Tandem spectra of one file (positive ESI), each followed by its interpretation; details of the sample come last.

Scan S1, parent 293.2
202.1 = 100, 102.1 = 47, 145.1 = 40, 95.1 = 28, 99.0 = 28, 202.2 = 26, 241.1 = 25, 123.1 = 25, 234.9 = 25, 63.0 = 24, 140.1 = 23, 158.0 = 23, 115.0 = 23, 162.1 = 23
Ion formula probably C16H25N2O3+. A better scan would help confirm this. Estimated probability 0.59. It comes off at 177 s.
Structure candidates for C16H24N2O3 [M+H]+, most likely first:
C=CN1CCN(Cc2ccc(OC)c(OC)c2OC)CC1 (in silico) (6%)
COc1ccc(CN2CC3CNCC3C2)c(OC)c1OC (4%)
none of these (90%)

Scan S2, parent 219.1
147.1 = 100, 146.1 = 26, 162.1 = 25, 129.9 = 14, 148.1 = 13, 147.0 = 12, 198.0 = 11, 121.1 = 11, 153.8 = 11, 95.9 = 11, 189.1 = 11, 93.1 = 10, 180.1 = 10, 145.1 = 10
Ion formula probably C12H15N2O2+. Estimated probability 0.60. It comes off at 181 s.

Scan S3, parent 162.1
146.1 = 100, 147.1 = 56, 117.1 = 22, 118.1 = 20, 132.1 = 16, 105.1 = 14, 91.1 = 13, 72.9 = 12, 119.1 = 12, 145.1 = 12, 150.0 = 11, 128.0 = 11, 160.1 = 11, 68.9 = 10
Ion C10H12NO+, likely [M+H]+ of C10H11NO; structure open. Estimated probability 0.89. It comes off at 183 s.

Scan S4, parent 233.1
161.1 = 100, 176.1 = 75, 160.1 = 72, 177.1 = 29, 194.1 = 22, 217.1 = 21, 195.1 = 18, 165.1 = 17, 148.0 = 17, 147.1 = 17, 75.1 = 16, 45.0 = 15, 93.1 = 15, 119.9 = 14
Ion formula probably C13H17N2O2+. It comes off at 183 s.

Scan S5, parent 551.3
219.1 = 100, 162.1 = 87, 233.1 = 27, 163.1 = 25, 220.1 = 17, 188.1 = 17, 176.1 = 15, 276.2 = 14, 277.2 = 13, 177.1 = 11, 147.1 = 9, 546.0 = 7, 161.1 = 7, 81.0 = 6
[2M+H]+ of C15H21N3O2; a weak lead is Physostigmine, CNC(=O)Oc1ccc2c(c1)C1(C)CCN(C)C1N2C or something close to it. Another ion of the same compound would help confirm this. Estimated probability 0.66. It comes off at 184 s.

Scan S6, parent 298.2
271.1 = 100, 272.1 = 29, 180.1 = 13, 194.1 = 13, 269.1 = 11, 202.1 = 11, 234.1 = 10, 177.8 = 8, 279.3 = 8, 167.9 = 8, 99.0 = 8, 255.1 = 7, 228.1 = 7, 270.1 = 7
Ion formula probably C15H21N3NaO2+. Another ion of the same compound would help confirm this. It comes off at 184 s.

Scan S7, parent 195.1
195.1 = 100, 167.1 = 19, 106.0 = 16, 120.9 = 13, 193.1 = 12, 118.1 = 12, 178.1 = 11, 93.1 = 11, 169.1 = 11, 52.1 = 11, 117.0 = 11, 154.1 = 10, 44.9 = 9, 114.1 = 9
Ion formula probably C13H11N2+. It comes off at 192 s.

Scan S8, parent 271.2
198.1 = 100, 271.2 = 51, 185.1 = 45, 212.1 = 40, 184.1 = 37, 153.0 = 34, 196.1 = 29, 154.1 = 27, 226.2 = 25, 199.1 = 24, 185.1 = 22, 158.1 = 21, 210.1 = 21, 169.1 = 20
Ion formula probably C17H23N2O+. A better scan would help confirm this. It comes off at 201 s.

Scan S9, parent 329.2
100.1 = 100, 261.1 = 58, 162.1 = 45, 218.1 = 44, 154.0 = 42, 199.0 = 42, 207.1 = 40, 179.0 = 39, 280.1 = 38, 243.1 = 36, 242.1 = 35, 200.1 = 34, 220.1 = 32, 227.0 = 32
Composition C19H25N2OS+; not identified further. A better scan would help confirm this. It comes off at 206 s.

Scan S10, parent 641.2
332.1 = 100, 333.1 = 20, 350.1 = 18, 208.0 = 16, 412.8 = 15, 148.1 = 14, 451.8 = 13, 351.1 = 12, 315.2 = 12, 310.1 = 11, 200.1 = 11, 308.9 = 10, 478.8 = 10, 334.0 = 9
Tentatively Ketotifen, CN1CCC(=C2c3ccccc3CC(=O)c3sccc32)CC1 (C19H19NOS, [2M+Na]+). Another ion of the same compound would help confirm this. Estimated probability 0.57. It comes off at 222 s.

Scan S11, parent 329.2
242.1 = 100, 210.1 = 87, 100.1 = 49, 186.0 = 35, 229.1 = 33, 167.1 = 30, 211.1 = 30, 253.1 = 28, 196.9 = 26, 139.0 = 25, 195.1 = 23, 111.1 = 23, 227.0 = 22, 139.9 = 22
Tentatively Levomepromazine, COc1ccc2c(c1)N(CC(C)CN(C)C)c1ccccc1S2 (C19H24N2OS, [M+H]+). Estimated probability 0.61. It comes off at 232 s.
Structure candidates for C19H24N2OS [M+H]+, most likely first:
Levomepromazine, COc1ccc2c(c1)N(CC(C)CN(C)C)c1ccccc1S2 (61%)
COc1ccc2c(c1)Sc1ccccc1N2CC(C)CN(C)C (4%)
4-(2-methoxyphenothiazin-10-yl)-2,3-dimethylbutan-2-amine, COc1ccc2c(c1)N(CC(C)C(C)(C)N)c1ccccc1S2 (3%)
none of these (32%)

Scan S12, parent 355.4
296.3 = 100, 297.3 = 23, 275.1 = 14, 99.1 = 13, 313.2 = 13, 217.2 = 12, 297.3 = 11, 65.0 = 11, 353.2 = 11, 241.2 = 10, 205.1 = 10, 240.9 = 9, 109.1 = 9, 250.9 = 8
Ion formula probably C22H47N2O+. It comes off at 330 s.

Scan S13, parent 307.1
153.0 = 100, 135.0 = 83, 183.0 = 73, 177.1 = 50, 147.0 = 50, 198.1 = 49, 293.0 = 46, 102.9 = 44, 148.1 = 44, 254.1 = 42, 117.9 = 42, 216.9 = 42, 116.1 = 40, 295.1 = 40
Composition C15H25NaO3P+; not identified further. Another ion of the same compound would help confirm this. It comes off at 352 s.

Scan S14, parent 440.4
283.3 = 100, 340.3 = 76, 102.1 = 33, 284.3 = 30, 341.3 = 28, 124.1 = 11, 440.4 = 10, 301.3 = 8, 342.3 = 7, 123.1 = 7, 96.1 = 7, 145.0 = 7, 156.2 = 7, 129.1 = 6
Ion C27H54NO3+, likely [M+H]+ of C27H53NO3; structure open. Estimated probability 0.90. It comes off at 358 s.
Structure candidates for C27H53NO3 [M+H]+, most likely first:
CCCCCCCCCCCCCCCC(=O)OCCN1C(C)(C)CC(O)CC1(C)C (in silico) (21%)
none of these (79%)

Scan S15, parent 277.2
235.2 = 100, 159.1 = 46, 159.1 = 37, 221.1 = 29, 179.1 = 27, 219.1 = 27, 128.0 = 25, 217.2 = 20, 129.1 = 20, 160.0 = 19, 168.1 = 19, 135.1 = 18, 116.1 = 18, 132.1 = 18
Ion formula probably C17H25O3+. It comes off at 360 s.

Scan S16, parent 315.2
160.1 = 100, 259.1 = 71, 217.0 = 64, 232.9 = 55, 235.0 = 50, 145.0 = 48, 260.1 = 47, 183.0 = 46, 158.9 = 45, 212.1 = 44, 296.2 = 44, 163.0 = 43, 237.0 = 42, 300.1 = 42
Ion formula probably C17H24NaO4+. Another ion of the same compound would help confirm this. It comes off at 360 s.

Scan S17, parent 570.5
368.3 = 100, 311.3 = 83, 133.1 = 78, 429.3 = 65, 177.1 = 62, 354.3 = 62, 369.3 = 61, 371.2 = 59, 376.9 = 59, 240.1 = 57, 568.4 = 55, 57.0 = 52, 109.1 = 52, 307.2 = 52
Ion formula probably C33H62NO6+. The selected precursor is its M+2 isotope peak. It comes off at 395 s.

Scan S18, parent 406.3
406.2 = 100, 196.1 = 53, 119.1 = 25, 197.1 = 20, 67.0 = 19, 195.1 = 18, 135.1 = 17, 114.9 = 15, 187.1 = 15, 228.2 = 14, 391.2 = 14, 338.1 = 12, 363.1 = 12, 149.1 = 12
Ion formula probably C30H32N+. A better scan would help confirm this. It comes off at 447 s.

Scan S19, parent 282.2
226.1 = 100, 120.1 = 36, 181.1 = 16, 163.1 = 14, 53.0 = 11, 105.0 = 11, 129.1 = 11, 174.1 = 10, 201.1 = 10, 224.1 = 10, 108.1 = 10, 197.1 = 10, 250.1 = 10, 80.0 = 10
Ion formula probably C17H20N3O+. Estimated probability 0.60. It comes off at 448 s.

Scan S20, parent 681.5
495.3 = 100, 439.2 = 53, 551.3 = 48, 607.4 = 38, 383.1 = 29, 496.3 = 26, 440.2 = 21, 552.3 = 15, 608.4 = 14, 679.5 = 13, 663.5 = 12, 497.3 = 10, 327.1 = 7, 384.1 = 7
Likely Tris(2,4-di-tert-butylphenyl)phosphate, CC(C)(C)c1ccc(OP(=O)(Oc2ccc(C(C)(C)C)cc2C(C)(C)C)Oc2ccc(C(C)(C)C)cc2C(C)(C)C)c(C(C)(C)C)c1 (C42H63O4P, [M+NH4]+). Likely class: Organic phosphoric acids and derivatives. The selected precursor is its M+1 isotope peak. Estimated probability 0.73. It comes off at 495 s.

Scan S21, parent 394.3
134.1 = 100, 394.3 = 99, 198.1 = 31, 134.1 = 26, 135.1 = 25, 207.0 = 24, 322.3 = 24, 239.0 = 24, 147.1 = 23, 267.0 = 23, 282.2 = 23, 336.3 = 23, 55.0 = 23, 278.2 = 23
Ion formula probably C28H44N+. It comes off at 526 s.

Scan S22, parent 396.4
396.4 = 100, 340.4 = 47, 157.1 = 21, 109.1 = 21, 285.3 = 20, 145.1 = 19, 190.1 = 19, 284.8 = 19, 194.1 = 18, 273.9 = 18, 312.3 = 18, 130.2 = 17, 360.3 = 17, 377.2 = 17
Ion formula probably C26H54NO+. It comes off at 546 s.

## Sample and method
Acquired on: maXis
Preparation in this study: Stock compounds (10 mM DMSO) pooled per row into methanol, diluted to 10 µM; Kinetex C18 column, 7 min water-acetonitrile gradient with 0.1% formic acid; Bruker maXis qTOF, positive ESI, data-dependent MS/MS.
Sample: dose: 10 µM; run type: standard; extract: methanol
Data set: NIH Pharmacologically Active Library
